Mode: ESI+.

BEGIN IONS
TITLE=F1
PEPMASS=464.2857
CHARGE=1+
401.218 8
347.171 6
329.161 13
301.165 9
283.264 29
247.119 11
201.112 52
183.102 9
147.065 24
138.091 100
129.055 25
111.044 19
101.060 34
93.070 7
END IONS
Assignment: Ion formula probably C22H42NO9+. Another ion of the same compound would help confirm this. Estimated probability 0.89. RT = 11.4 min.
Peaks: 93.070 C7H9+; 101.060 C5H9O2+; 111.044 C6H7O2+; 138.091 C8H12NO+; 147.065 C6H11O4+; 183.102 C10H15O3+; 201.112 C10H17O4+; 247.119 C11H19O6+; 283.264 C18H35O2+ (loss of C4H7NO7); 301.165 C15H25O6+ (loss of C7H17NO3); 347.171 C16H27O8+ (loss of C6H15NO); 401.218 C20H33O8+ (loss of C2H9NO)

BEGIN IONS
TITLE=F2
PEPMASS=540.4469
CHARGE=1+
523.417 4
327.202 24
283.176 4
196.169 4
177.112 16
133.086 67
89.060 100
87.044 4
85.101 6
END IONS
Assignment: Tentatively CCCCCCCCCCCCCCOCCOCCOCCOCCOCCOCCOCCO or a related isomer (C28H58O8, [M+NH4]+). Estimated probability 0.59. RT = 11.4 min.
Structure candidates for C28H58O8 [M+NH4]+, most likely first: CCCCCCCCCCCCCCOCCOCCOCCOCCOCCOCCOCCO 59%; none of these 41%
Peaks: 85.101 C6H13+; 87.044 C4H7O2+; 196.169 C12H22NO+; 283.176 C12H27O7+; 327.202 C14H31O8+

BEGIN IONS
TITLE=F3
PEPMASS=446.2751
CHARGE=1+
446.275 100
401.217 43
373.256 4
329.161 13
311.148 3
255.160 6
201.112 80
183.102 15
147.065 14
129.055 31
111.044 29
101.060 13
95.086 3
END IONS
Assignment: Ion formula probably C22H40NO8+. Estimated probability 0.72. RT = 11.5 min.
Peaks: 95.086 C7H11+; 101.060 C5H9O2+; 111.044 C6H7O2+; 147.065 C6H11O4+; 183.102 C10H15O3+; 201.112 C10H17O4+; 255.160 C14H23O4+ (loss of C8H17NO4); 329.161 C16H25O7+ (loss of C6H15NO); 401.217 C20H33O8+ (loss of C2H7N); 446.275 C22H40NO8+ precursor

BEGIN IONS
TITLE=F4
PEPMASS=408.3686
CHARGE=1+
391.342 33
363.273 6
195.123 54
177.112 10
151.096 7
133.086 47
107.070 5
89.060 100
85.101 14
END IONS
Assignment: Tentatively 2-[2-[2-(2-tetradecoxyethoxy)ethoxy]ethoxy]ethanol, CCCCCCCCCCCCCCOCCOCCOCCOCCO or a related isomer (C22H46O5, [M+NH4]+). Class: Organooxygen compounds. Estimated probability 0.69. RT = 11.5 min.
Structure candidates for C22H46O5 [M+NH4]+, most likely first: 2-[2-[2-(2-tetradecoxyethoxy)ethoxy]ethoxy]ethanol, CCCCCCCCCCCCCCOCCOCCOCCOCCO 69%; none of these 31%
Peaks: 85.101 C6H13+; 107.070 C4H11O3+; 151.096 C6H15O4+; 195.123 C8H19O5+; 391.342 C22H47O5+ (loss of NH3)

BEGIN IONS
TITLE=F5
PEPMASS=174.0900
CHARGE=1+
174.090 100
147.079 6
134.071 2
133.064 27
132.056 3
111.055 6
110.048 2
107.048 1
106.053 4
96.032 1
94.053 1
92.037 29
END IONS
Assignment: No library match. Formula: undetermined. Precursor loses HCN to 147.079. Low-mass fragments fit 134.071 C7H8N3+, 132.056 C7H6N3+. RT = 11.5 min

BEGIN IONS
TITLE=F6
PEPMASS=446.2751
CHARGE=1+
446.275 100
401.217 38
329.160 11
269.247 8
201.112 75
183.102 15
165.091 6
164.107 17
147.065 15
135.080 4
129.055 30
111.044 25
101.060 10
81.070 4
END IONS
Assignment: Ion formula probably C22H40NO8+. Estimated probability 0.72. RT = 11.6 min.
Peaks: 81.070 C6H9+; 101.060 C5H9O2+; 111.044 C6H7O2+; 135.080 C9H11O+; 147.065 C6H11O4+; 164.107 C10H14NO+; 165.091 C10H13O2+; 183.102 C10H15O3+; 201.112 C10H17O4+; 269.247 C17H33O2+ (loss of C5H7NO6); 329.160 C16H25O7+ (loss of C6H15NO); 401.217 C20H33O8+ (loss of C2H7N); 446.275 C22H40NO8+ precursor

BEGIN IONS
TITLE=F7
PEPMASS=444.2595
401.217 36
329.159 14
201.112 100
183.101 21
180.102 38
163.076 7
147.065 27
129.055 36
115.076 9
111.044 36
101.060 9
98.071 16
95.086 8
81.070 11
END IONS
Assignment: Ion formula probably C22H38NO8+. Estimated probability 0.75. RT = 11.6 min.
Peaks: 81.070 C6H9+; 95.086 C7H11+; 101.060 C5H9O2+; 111.044 C6H7O2+; 115.076 C6H11O2+; 147.065 C6H11O4+; 163.076 C10H11O2+; 180.102 C10H14NO2+; 183.101 C10H15O3+; 201.112 C10H17O4+; 329.159 C16H25O7+ (loss of C6H13NO); 401.217 C20H33O8+ (loss of C2H5N)

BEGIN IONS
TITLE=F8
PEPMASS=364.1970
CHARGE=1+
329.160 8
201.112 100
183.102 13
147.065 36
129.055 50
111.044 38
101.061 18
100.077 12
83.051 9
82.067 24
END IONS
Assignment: Tentatively 6-[4-(5-carboxypentanoyloxy)butoxy]-6-oxohexanoic acid, O=C(O)CCCCC(=O)OCCCCOC(=O)CCCCC(=O)O or a related isomer (C16H26O8, [M+NH4]+). Class: Carboxylic acids and derivatives. Estimated probability 0.51. RT = 11.6 min.
Structure candidates for C16H26O8 [M+NH4]+, most likely first: 6-[4-(5-carboxypentanoyloxy)butoxy]-6-oxohexanoic acid, O=C(O)CCCCC(=O)OCCCCOC(=O)CCCCC(=O)O 37%; 6-[3-(5-carboxypentanoyloxy)butoxy]-6-oxohexanoic acid, CC(CCOC(=O)CCCCC(=O)O)OC(=O)CCCCC(=O)O 15%; none of these 48%
Peaks: 111.044 C6H7O2+; 147.065 C6H11O4+; 183.102 C10H15O3+ (loss of C6H15NO5); 201.112 C10H17O4+ (loss of C6H13NO4); 329.160 C16H25O7+ (loss of H2O + NH3)

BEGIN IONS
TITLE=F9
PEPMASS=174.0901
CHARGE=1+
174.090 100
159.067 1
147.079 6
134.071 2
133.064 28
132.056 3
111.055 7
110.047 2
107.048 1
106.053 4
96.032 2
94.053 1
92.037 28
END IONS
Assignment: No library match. Formula: undetermined. Precursor loses HCN to 147.079. Low-mass fragments fit 134.071 C7H8N3+, 132.056 C7H6N3+. RT = 11.6 min

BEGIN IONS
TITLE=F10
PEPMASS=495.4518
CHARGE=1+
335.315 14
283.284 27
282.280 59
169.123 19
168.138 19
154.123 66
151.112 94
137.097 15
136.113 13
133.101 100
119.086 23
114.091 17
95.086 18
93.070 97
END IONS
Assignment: Ion formula probably C30H59N2O3+. Another ion of the same compound would help confirm this. Estimated probability 0.59. RT = 11.6 min.
Peaks: 93.070 C7H9+; 95.086 C7H11+; 114.091 C6H12NO+; 119.086 C9H11+; 133.101 C10H13+; 136.113 C9H14N+; 137.097 C9H13O+; 151.112 C10H15O+; 154.123 C9H16NO+; 168.138 C10H18NO+; 169.123 C10H17O2+; 282.280 C18H36NO+

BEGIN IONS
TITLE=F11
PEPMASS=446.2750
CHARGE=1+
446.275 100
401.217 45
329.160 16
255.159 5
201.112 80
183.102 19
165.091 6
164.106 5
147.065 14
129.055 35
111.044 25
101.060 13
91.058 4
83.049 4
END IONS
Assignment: Ion formula probably C22H40NO8+. Estimated probability 0.72. RT = 11.7 min.
Peaks: 83.049 C5H7O+; 101.060 C5H9O2+; 111.044 C6H7O2+; 147.065 C6H11O4+; 164.106 C10H14NO+; 165.091 C10H13O2+; 183.102 C10H15O3+; 201.112 C10H17O4+; 255.159 C14H23O4+ (loss of C8H17NO4); 329.160 C16H25O7+ (loss of C6H15NO); 401.217 C20H33O8+ (loss of C2H7N); 446.275 C22H40NO8+ precursor

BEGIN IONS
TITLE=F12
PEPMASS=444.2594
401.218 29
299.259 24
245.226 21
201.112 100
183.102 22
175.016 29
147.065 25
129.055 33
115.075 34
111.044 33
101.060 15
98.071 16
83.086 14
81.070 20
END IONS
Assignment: Ion formula probably C22H38NO8+. Estimated probability 0.75. RT = 11.7 min.
Peaks: 81.070 C6H9+; 83.086 C6H11+; 101.060 C5H9O2+; 111.044 C6H7O2+; 115.075 C6H11O2+; 147.065 C6H11O4+; 183.102 C10H15O3+; 201.112 C10H17O4+; 245.226 C18H29+ (loss of C4H9NO8); 299.259 C18H35O3+ (loss of C4H3NO5); 401.218 C20H33O8+ (loss of C2H5N)

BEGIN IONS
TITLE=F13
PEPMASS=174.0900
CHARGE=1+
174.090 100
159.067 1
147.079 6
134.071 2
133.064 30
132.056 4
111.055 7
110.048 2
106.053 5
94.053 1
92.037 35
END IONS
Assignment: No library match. Formula: undetermined. Precursor loses HCN to 147.079. Low-mass fragments fit 134.071 C7H8N3+, 132.056 C7H6N3+. RT = 11.7 min

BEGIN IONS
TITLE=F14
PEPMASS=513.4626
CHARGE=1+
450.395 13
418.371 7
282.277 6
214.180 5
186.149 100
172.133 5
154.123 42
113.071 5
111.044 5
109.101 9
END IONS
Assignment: Ion formula probably C30H61N2O4+. Estimated probability 0.85. RT = 11.7 min.
Peaks: 109.101 C8H13+; 111.044 C6H7O2+; 113.071 C5H9N2O+; 154.123 C9H16NO+; 172.133 C9H18NO2+; 186.149 C10H20NO2+; 214.180 C12H24NO2+; 450.395 C28H52NO3+ (loss of C2H9NO)

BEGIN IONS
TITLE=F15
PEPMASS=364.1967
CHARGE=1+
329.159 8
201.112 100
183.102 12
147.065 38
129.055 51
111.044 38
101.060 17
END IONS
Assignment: Tentatively 6-[4-(5-carboxypentanoyloxy)butoxy]-6-oxohexanoic acid, O=C(O)CCCCC(=O)OCCCCOC(=O)CCCCC(=O)O or a related isomer (C16H26O8, [M+NH4]+). Estimated probability 0.51. RT = 11.7 min.
Structure candidates for C16H26O8 [M+NH4]+, most likely first: 6-[4-(5-carboxypentanoyloxy)butoxy]-6-oxohexanoic acid, O=C(O)CCCCC(=O)OCCCCOC(=O)CCCCC(=O)O 37%; 6-[3-(5-carboxypentanoyloxy)butoxy]-6-oxohexanoic acid, CC(CCOC(=O)CCCCC(=O)O)OC(=O)CCCCC(=O)O 15%; none of these 48%
Peaks: 101.060 C5H9O2+; 111.044 C6H7O2+; 147.065 C6H11O4+; 183.102 C10H15O3+ (loss of C6H15NO5); 201.112 C10H17O4+ (loss of C6H13NO4); 329.159 C16H25O7+ (loss of H2O + NH3)

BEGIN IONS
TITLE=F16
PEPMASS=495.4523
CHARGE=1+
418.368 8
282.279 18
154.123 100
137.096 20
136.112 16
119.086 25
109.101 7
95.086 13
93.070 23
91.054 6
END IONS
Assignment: Ion formula probably C30H59N2O3+. Another ion of the same compound would help confirm this. Estimated probability 0.88. RT = 11.8 min.
Peaks: 91.054 C7H7+; 93.070 C7H9+; 95.086 C7H11+; 109.101 C8H13+; 119.086 C9H11+; 136.112 C9H14N+; 137.096 C9H13O+; 154.123 C9H16NO+; 282.279 C18H36NO+; 418.368 C27H48NO2+ (loss of C3H11NO)

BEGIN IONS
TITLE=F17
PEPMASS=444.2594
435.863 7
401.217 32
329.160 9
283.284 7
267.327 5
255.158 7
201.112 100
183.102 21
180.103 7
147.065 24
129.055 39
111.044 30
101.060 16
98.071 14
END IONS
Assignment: Ion formula probably C22H38NO8+. A better scan would help confirm this. Estimated probability 0.74. RT = 11.8 min.
Peaks: 101.060 C5H9O2+; 111.044 C6H7O2+; 147.065 C6H11O4+; 180.103 C10H14NO2+; 183.102 C10H15O3+; 201.112 C10H17O4+; 255.158 C14H23O4+ (loss of C8H15NO4); 329.160 C16H25O7+ (loss of C6H13NO); 401.217 C20H33O8+ (loss of C2H5N)

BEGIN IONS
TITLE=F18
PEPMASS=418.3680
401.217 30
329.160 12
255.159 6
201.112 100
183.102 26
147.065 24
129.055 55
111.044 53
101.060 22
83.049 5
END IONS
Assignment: Composition C27H48NO2+; not identified further. Another ion of the same compound would help confirm this. Some main peaks are unassigned, so the spectrum may be mixed. RT = 11.8 min

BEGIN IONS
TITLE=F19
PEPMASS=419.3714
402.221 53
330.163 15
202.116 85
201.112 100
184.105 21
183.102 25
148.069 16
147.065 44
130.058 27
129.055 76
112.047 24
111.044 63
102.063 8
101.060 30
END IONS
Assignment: Ion formula probably C27H48NO2+. What was isolated is the M+1 isotope of that ion. RT = 11.8 min

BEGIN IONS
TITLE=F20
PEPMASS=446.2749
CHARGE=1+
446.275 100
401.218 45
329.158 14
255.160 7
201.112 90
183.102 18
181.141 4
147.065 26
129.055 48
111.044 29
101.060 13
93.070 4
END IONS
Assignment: Ion formula probably C22H40NO8+. Estimated probability 0.72. RT = 11.9 min.
Peaks: 93.070 C7H9+; 101.060 C5H9O2+; 111.044 C6H7O2+; 147.065 C6H11O4+; 183.102 C10H15O3+; 201.112 C10H17O4+; 255.160 C14H23O4+ (loss of C8H17NO4); 401.218 C20H33O8+ (loss of C2H7N); 446.275 C22H40NO8+ precursor

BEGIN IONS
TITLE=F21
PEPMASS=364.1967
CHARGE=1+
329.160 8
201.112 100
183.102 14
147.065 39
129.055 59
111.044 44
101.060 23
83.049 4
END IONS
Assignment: Tentatively 6-[4-(5-carboxypentanoyloxy)butoxy]-6-oxohexanoic acid, O=C(O)CCCCC(=O)OCCCCOC(=O)CCCCC(=O)O or a related isomer (C16H26O8, [M+NH4]+). Class: Carboxylic acids and derivatives. Estimated probability 0.51. RT = 11.9 min.
Structure candidates for C16H26O8 [M+NH4]+, most likely first: 6-[4-(5-carboxypentanoyloxy)butoxy]-6-oxohexanoic acid, O=C(O)CCCCC(=O)OCCCCOC(=O)CCCCC(=O)O 37%; 6-[3-(5-carboxypentanoyloxy)butoxy]-6-oxohexanoic acid, CC(CCOC(=O)CCCCC(=O)O)OC(=O)CCCCC(=O)O 15%; none of these 48%
Peaks: 83.049 C5H7O+; 101.060 C5H9O2+; 111.044 C6H7O2+; 147.065 C6H11O4+; 183.102 C10H15O3+ (loss of C6H15NO5); 201.112 C10H17O4+ (loss of C6H13NO4); 329.160 C16H25O7+ (loss of H2O + NH3)

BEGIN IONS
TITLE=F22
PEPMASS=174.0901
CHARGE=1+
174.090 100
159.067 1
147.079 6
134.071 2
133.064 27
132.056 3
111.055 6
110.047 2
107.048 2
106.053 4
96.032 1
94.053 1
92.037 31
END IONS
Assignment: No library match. Formula: undetermined. Precursor loses HCN to 147.079. Low-mass fragments fit 134.071 C7H8N3+, 132.056 C7H6N3+. RT = 11.9 min

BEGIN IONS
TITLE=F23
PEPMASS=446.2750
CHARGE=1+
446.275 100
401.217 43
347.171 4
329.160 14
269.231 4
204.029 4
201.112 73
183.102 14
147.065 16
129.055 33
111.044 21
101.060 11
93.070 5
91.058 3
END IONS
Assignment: Ion formula probably C22H40NO8+. Estimated probability 0.72. RT = 12.0 min.
Peaks: 93.070 C7H9+; 101.060 C5H9O2+; 111.044 C6H7O2+; 147.065 C6H11O4+; 183.102 C10H15O3+; 201.112 C10H17O4+; 204.029 C10H6NO4+; 329.160 C16H25O7+ (loss of C6H15NO); 347.171 C16H27O8+ (loss of C6H13N); 401.217 C20H33O8+ (loss of C2H7N); 446.275 C22H40NO8+ precursor

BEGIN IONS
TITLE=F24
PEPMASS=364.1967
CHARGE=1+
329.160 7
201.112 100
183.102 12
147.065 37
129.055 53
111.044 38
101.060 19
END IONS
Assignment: Tentatively 6-[4-(5-carboxypentanoyloxy)butoxy]-6-oxohexanoic acid, O=C(O)CCCCC(=O)OCCCCOC(=O)CCCCC(=O)O or a related isomer (C16H26O8, [M+NH4]+). Estimated probability 0.51. RT = 12.0 min.
Structure candidates for C16H26O8 [M+NH4]+, most likely first: 6-[4-(5-carboxypentanoyloxy)butoxy]-6-oxohexanoic acid, O=C(O)CCCCC(=O)OCCCCOC(=O)CCCCC(=O)O 37%; 6-[3-(5-carboxypentanoyloxy)butoxy]-6-oxohexanoic acid, CC(CCOC(=O)CCCCC(=O)O)OC(=O)CCCCC(=O)O 15%; none of these 48%
Peaks: 101.060 C5H9O2+; 111.044 C6H7O2+; 147.065 C6H11O4+; 183.102 C10H15O3+ (loss of C6H15NO5); 201.112 C10H17O4+ (loss of C6H13NO4); 329.160 C16H25O7+ (loss of H2O + NH3)

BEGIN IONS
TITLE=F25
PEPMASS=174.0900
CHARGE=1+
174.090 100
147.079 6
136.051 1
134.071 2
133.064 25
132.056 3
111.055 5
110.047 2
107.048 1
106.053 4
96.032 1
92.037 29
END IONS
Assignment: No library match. Formula: undetermined. Precursor loses HCN to 147.079. Low-mass fragments fit 134.071 C7H8N3+, 132.056 C7H6N3+. RT = 12.0 min

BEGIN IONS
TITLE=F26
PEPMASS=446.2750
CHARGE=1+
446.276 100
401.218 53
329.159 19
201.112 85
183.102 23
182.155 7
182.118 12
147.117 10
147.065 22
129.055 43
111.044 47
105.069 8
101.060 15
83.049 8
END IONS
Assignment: Ion formula probably C22H40NO8+. Estimated probability 0.72. RT = 12.1 min.
Peaks: 83.049 C5H7O+; 101.060 C5H9O2+; 105.069 C8H9+; 111.044 C6H7O2+; 147.065 C6H11O4+; 147.117 C11H15+; 182.118 C10H16NO2+; 182.155 C11H20NO+; 183.102 C10H15O3+; 201.112 C10H17O4+; 329.159 C16H25O7+ (loss of C6H15NO); 401.218 C20H33O8+ (loss of C2H7N); 446.276 C22H40NO8+ precursor

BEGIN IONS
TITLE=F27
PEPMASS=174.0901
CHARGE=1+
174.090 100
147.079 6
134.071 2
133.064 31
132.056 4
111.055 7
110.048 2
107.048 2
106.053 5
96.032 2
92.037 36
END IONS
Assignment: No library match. Formula: undetermined. Precursor loses HCN to 147.079. Low-mass fragments fit 134.071 C7H8N3+, 132.056 C7H6N3+. RT = 12.1 min

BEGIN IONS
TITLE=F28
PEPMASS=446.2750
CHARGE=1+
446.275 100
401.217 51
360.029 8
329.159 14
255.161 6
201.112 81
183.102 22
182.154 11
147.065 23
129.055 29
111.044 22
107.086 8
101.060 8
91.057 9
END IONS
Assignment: Ion formula probably C22H40NO8+. Estimated probability 0.72. RT = 12.2 min.
Peaks: 101.060 C5H9O2+; 107.086 C8H11+; 111.044 C6H7O2+; 147.065 C6H11O4+; 182.154 C11H20NO+; 183.102 C10H15O3+; 201.112 C10H17O4+; 329.159 C16H25O7+ (loss of C6H15NO); 401.217 C20H33O8+ (loss of C2H7N); 446.275 C22H40NO8+ precursor

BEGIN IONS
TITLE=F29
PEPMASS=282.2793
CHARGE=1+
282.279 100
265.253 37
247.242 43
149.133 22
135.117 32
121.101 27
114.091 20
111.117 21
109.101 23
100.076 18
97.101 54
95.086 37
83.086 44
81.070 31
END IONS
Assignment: A weak lead: FA 18:1 amide, C18H35NO, [M+H]+. Estimated probability 0.64. RT = 12.2 min.
Peaks: 81.070 C6H9+; 83.086 C6H11+ (loss of C12H25NO); 95.086 C7H11+ (loss of C11H25NO); 97.101 C7H13+ (loss of C11H23NO); 100.076 C5H10NO+ (loss of C13H26); 109.101 C8H13+ (loss of C10H23NO); 111.117 C8H15+ (loss of C10H21NO); 114.091 C6H12NO+ (loss of C12H24); 121.101 C9H13+ (loss of C9H23NO); 135.117 C10H15+ (loss of C8H21NO); 149.133 C11H17+ (loss of C7H19NO); 247.242 C18H31+ (loss of H2O + NH3); 265.253 C18H33O+ (loss of NH3); 282.279 C18H36NO+ precursor

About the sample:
Source given for the study: environmental samples
Acquired on: Q Exactive
Study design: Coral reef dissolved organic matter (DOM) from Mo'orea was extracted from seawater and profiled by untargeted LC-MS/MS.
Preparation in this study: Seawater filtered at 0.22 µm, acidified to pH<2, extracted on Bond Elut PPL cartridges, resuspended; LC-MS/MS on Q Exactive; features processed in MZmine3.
Material: seawater DOM (PPL extract)
Method: Q Exactive LC-MS/MS, PPL extract
Setting: coral reef, Mo'orea
Data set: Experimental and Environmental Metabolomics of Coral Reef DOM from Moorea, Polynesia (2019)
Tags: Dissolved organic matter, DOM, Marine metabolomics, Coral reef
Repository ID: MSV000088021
